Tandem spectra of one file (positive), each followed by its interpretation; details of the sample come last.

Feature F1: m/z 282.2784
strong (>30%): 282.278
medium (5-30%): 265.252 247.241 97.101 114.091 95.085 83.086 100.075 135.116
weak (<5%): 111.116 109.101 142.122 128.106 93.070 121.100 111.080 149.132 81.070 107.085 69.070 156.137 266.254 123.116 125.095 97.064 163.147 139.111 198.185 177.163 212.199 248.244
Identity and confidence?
A weak lead: FA 18:1 amide, C18H35NO, [M+H]+. Eluted at 840 s.
Peaks: 69.070 = C5H9+; 81.070 = C6H9+; 83.086 = C6H11+ (loss of C12H25NO); 93.070 = C7H9+ (loss of C11H27NO); 95.085 = C7H11+ (loss of C11H25NO); 97.064 = C6H9O+ (loss of C12H27N); 97.101 = C7H13+ (loss of C11H23NO); 100.075 = C5H10NO+ (loss of C13H26); 107.085 = C8H11+ (loss of C10H25NO); 109.101 = C8H13+ (loss of C10H23NO); 111.080 = C7H11O+ (loss of C11H25N); 111.116 = C8H15+ (loss of C10H21NO); 114.091 = C6H12NO+ (loss of C12H24); 121.100 = C9H13+ (loss of C9H23NO); 123.116 = C9H15+ (loss of C9H21NO); 125.095 = C8H13O+ (loss of C10H23N); 128.106 = C7H14NO+ (loss of C11H22); 135.116 = C10H15+ (loss of C8H21NO); 142.122 = C8H16NO+ (loss of C10H20); 149.132 = C11H17+ (loss of C7H19NO); 198.185 = C12H24NO+ (loss of C6H12); 247.241 = C18H31+ (loss of H2O + NH3); 265.252 = C18H33O+ (loss of NH3); 282.278 = C18H36NO+ precursor

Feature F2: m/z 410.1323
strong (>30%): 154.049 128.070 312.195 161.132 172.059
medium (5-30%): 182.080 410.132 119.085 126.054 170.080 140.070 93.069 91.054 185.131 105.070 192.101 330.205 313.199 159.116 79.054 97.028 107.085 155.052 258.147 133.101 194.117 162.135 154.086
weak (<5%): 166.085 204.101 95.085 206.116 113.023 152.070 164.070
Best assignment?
Fragments with one fitting formula: 161.132 C12H17+, 159.116 C12H15+, 133.101 C10H13+, 119.085 C9H11+, 107.085 C8H11+, 105.070 C8H9+, 93.069 C7H9+, 91.054 C7H7+, 79.054 C6H7+. Ranked ion formulas (unconfirmed): C20H29BrNO3+ 0.15. Eluted at 840 s.

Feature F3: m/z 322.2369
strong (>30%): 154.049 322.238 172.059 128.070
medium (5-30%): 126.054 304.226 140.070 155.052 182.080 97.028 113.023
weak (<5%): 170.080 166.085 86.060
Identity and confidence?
Likely formula C19H31NO3 ([M+H]+, ion C19H32NO3+). Eluted at 844 s.
Peaks: 86.060 = C4H8NO+; 97.028 = C5H5O2+; 113.023 = C5H5O3+; 126.054 = C6H8NO2+ (loss of C13H24O); 128.070 = C6H10NO2+ (loss of C13H22O); 140.070 = C7H10NO2+ (loss of C12H22O); 154.049 = C7H8NO3+ (loss of C12H24); 166.085 = C9H12NO2+ (loss of C10H20O); 170.080 = C8H12NO3+ (loss of C11H20); 304.226 = C19H30NO2+ (loss of H2O); 322.238 = C19H32NO3+ precursor

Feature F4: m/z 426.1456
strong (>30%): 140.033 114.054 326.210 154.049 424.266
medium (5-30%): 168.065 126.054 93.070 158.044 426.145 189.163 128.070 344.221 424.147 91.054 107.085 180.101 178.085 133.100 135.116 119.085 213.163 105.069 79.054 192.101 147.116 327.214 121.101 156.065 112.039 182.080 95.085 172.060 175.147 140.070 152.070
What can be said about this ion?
Fragments with one fitting formula: 147.116 C11H15+, 140.033 C6H6NO3+, 135.116 C10H15+, 133.100 C10H13+, 121.101 C9H13+, 119.085 C9H11+, 114.054 C5H8NO2+, 112.039 C5H6NO2+, 107.085 C8H11+, 105.069 C8H9+, 95.085 C7H11+, 93.070 C7H9+, 91.054 C7H7+, 79.054 C6H7+. Possible markers: 91.054 (benzyl or tropylium). Eluted at 845 s.

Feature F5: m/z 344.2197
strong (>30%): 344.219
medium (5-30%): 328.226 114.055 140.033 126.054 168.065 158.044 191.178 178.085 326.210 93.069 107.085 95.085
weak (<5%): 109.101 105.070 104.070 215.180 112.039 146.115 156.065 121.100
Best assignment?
Likely formula C19H31NO3 ([M+Na]+, ion C19H31NNaO3+). This ion alone may not settle the call. Eluted at 845 s.
Peaks: 93.069 = C7H9+; 95.085 = C7H11+; 104.070 = C4H10NO2+; 105.070 = C8H9+; 107.085 = C8H11+; 109.101 = C8H13+; 112.039 = C5H6NO2+; 114.055 = C5H8NO2+; 121.100 = C9H13+; 140.033 = C6H6NO3+; 156.065 = C7H10NO3+ (loss of C12H21Na); 168.065 = C8H10NO3+ (loss of C11H21Na); 178.085 = C10H12NO2+ (loss of C9H19NaO); 191.178 = C14H23+ (loss of C5H8NNaO3); 215.180 = C16H23+ (loss of C3H8NNaO3); 326.210 = C19H29NNaO2+ (loss of H2O); 344.219 = C19H31NNaO3+ precursor

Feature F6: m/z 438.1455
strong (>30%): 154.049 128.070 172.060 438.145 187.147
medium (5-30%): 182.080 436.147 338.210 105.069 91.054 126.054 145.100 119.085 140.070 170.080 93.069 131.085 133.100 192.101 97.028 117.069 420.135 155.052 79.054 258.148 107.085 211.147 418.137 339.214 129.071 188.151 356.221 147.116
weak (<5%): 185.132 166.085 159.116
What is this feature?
Fragments with one fitting formula: 147.116 C11H15+, 145.100 C11H13+, 133.100 C10H13+, 131.085 C10H11+, 119.085 C9H11+, 117.069 C9H9+, 107.085 C8H11+, 105.069 C8H9+, 93.069 C7H9+, 91.054 C7H7+, 79.054 C6H7+. Possible markers: 91.054 (benzyl or tropylium). Ranked ion formulas (unconfirmed): C24H25NO5P+ 0.32. Eluted at 847 s.

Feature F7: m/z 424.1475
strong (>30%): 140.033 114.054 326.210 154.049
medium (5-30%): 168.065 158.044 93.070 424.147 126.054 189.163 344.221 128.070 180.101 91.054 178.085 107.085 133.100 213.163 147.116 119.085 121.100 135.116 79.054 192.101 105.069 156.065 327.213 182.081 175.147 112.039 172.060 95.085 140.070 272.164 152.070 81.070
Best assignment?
Fragments with one fitting formula: 147.116 C11H15+, 140.033 C6H6NO3+, 135.116 C10H15+, 133.100 C10H13+, 121.100 C9H13+, 119.085 C9H11+, 114.054 C5H8NO2+, 112.039 C5H6NO2+, 107.085 C8H11+, 105.069 C8H9+, 95.085 C7H11+, 93.070 C7H9+, 91.054 C7H7+, 81.070 C6H9+, 79.054 C6H7+. Possible markers: 91.054 (benzyl or tropylium). Eluted at 848 s.

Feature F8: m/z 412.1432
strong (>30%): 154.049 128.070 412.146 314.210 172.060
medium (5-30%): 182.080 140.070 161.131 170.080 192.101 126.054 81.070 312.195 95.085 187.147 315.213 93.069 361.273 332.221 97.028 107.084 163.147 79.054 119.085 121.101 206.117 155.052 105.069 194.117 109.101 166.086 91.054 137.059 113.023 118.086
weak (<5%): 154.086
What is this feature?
Fragments with one fitting formula: 163.147 C12H19+, 161.131 C12H17+, 121.101 C9H13+, 119.085 C9H11+, 118.086 C5H12NO2+, 113.023 C5H5O3+, 109.101 C8H13+, 105.069 C8H9+, 95.085 C7H11+, 93.069 C7H9+, 91.054 C7H7+, 81.070 C6H9+, 79.054 C6H7+. Eluted at 850 s.

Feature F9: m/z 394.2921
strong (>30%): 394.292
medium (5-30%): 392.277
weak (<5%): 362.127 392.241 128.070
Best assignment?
Best ion formula, uncertain: C21H41NNaO4+. This ion alone may not settle the call. Eluted at 855 s.

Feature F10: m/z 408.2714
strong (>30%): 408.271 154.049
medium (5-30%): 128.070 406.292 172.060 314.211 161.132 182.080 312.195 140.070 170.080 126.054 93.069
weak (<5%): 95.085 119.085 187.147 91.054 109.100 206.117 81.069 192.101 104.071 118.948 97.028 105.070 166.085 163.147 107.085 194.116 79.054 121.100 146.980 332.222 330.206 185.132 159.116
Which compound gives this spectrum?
Best ion formula, uncertain: C21H39NNaO5+. This ion alone may not settle the call. Eluted at 857 s.
Peaks: 79.054 = C6H7+; 81.069 = C6H9+; 91.054 = C7H7+; 93.069 = C7H9+; 95.085 = C7H11+; 97.028 = C5H5O2+; 104.071 = C4H10NO2+; 105.070 = C8H9+; 107.085 = C8H11+; 109.100 = C8H13+; 119.085 = C9H11+; 121.100 = C9H13+; 126.054 = C6H8NO2+; 128.070 = C6H10NO2+; 140.070 = C7H10NO2+; 159.116 = C12H15+; 161.132 = C12H17+; 163.147 = C12H19+; 170.080 = C8H12NO3+; 172.060 = C7H10NO4+; 182.080 = C9H12NO3+; 185.132 = C14H17+; 187.147 = C14H19+; 192.101 = C11H14NO2+; 194.116 = C9H17NNaO2+; 206.117 = C12H16NO2+; 408.271 = C21H39NNaO5+ precursor

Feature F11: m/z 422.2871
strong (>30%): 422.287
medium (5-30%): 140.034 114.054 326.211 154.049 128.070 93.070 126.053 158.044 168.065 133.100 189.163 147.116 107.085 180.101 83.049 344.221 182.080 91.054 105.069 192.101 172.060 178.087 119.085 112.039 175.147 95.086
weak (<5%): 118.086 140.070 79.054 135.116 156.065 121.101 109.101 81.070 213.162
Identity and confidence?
Best ion formula, uncertain: C22H41NNaO5+. This ion alone may not settle the call. Eluted at 857 s.
Peaks: 79.054 = C6H7+; 81.070 = C6H9+; 83.049 = C5H7O+; 91.054 = C7H7+; 93.070 = C7H9+; 95.086 = C7H11+; 105.069 = C8H9+; 107.085 = C8H11+; 109.101 = C8H13+; 112.039 = C5H6NO2+; 114.054 = C5H8NO2+; 118.086 = C5H12NO2+; 119.085 = C9H11+; 121.101 = C9H13+; 126.053 = C4H9NNaO2+; 128.070 = C6H10NO2+; 133.100 = C10H13+; 135.116 = C10H15+; 140.034 = C6H6NO3+; 140.070 = C7H10NO2+; 147.116 = C11H15+; 154.049 = C7H8NO3+; 156.065 = C7H10NO3+; 158.044 = C6H8NO4+; 168.065 = C8H10NO3+; 172.060 = C7H10NO4+; 175.147 = C13H19+; 178.087 = C10H12NO2+; 180.101 = C10H14NO2+; 182.080 = C9H12NO3+; 189.163 = C14H21+; 192.101 = C11H14NO2+; 422.287 = C22H41NNaO5+ precursor

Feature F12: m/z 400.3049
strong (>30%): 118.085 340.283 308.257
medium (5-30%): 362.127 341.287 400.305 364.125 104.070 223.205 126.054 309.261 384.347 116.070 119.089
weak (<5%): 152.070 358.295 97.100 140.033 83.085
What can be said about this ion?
Ion formula C22H42NO5+; adduct and structure open. A better scan would help confirm this. Eluted at 858 s.
Peaks: 83.085 = C6H11+; 97.100 = C7H13+; 104.070 = C4H10NO2+; 116.070 = C5H10NO2+; 118.085 = C5H12NO2+; 126.054 = C6H8NO2+; 140.033 = C6H6NO3+; 152.070 = C8H10NO2+; 223.205 = C15H27O+ (loss of C7H15NO4); 308.257 = C19H34NO2+ (loss of C3H8O3); 340.283 = C20H38NO3+ (loss of C2H4O2); 358.295 = C20H40NO4+ (loss of C2H2O); 400.305 = C22H42NO5+ precursor

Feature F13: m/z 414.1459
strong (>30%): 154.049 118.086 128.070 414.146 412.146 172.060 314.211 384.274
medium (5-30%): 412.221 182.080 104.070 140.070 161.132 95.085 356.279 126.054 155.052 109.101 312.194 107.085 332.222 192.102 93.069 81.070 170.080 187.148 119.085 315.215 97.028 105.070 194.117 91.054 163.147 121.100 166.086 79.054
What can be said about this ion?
Fragments with one fitting formula: 163.147 C12H19+, 161.132 C12H17+, 121.100 C9H13+, 119.085 C9H11+, 118.086 C5H12NO2+, 109.101 C8H13+, 107.085 C8H11+, 105.070 C8H9+, 104.070 C4H10NO2+, 95.085 C7H11+, 93.069 C7H9+, 91.054 C7H7+, 81.070 C6H9+, 79.054 C6H7+. Eluted at 861 s.

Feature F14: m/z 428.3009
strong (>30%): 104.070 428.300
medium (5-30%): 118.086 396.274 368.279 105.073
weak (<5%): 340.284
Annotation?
Best ion formula, uncertain: C23H42NO6+. Eluted at 862 s.
Peaks: 104.070 = C4H10NO2+; 118.086 = C5H12NO2+; 340.284 = C20H38NO3+ (loss of C3H4O3); 368.279 = C21H38NO4+ (loss of C2H4O2); 396.274 = C22H38NO5+ (loss of CH4O); 428.300 = C23H42NO6+ precursor

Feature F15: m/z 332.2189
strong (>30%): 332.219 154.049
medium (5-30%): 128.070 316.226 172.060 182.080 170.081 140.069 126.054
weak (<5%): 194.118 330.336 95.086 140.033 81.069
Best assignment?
[M+Na]+ of C18H31NO3; probably CCCCCCCCCCCC(=O)c1c(O)c(C)n(C)c1O or a near isomer. Likely class: Organooxygen compounds. This ion alone may not settle the call. Eluted at 862 s.
Peaks: 81.069 = C6H9+; 95.086 = C7H11+; 126.054 = C6H8NO2+; 128.070 = C6H10NO2+; 140.033 = C6H6NO3+ (loss of C12H25Na); 154.049 = C7H8NO3+ (loss of C11H23Na); 170.081 = C8H12NO3+ (loss of C10H19Na); 182.080 = C9H12NO3+ (loss of C9H19Na); 194.118 = C11H16NO2+ (loss of C7H15NaO); 332.219 = C18H31NNaO3+ precursor

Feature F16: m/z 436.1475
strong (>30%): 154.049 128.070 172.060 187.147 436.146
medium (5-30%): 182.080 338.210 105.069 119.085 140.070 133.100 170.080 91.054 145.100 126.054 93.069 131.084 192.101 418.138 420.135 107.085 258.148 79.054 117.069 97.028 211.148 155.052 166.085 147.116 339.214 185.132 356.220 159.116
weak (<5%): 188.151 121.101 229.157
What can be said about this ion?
Precursor loses H2O to 418.138. Fragments with one fitting formula: 159.116 C12H15+, 145.100 C11H13+, 119.085 C9H11+, 117.069 C9H9+, 107.085 C8H11+, 105.069 C8H9+, 93.069 C7H9+, 91.054 C7H7+, 79.054 C6H7+. Possible markers: 91.054 (benzyl or tropylium). Ranked ion formulas (unconfirmed): C21H21F3N3O4+ 0.44. Eluted at 863 s.

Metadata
Sample origin: Melophlus (sponge)
Extract: dichloromethane-methanol (1:1)
Setting: Guam
Method: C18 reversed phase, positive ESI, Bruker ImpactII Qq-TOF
Material: frozen sponge tissue
Title: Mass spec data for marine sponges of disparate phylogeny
